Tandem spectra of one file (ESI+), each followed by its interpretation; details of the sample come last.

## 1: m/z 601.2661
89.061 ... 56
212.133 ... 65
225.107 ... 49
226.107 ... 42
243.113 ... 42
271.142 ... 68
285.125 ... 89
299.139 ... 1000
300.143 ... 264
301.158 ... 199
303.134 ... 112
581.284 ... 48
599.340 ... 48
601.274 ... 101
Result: C33H37N4O7+; most likely C33H36N4O7 as [M+H]+. No structure assigned. Class: Tetrapyrroles and derivatives. Confidence 0.89. tR 4.6 min.
Assigned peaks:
- 225.107 = C7H17N2O6+
- 226.107 = C11H16NO4+
- 243.113 = C14H15N2O2+
- 299.139 = C17H19N2O3+
- 301.158 = C22H21O+
- 303.134 = C16H19N2O4+

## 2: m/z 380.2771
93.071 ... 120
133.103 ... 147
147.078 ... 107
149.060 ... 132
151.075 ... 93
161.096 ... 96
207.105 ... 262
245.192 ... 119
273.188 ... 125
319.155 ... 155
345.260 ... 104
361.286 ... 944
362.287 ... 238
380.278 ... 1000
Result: Best ion formula, uncertain: C20H39NNaO4+. Another ion of the same compound would help confirm this. tR 4.6 min.

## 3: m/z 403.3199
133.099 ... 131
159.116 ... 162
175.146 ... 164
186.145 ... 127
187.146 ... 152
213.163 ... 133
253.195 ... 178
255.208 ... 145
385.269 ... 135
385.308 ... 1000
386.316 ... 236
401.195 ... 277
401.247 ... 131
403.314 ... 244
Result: Best ion formula, uncertain: C26H43O3+. tR 4.6 min.

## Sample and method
Species: Homo sapiens
Mass spectrometer: maXis
Study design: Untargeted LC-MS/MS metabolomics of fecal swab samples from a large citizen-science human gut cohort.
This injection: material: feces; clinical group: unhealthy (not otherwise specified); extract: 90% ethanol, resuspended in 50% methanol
Project: AmericanGut3K dataset
Keywords: Fecal
MassIVE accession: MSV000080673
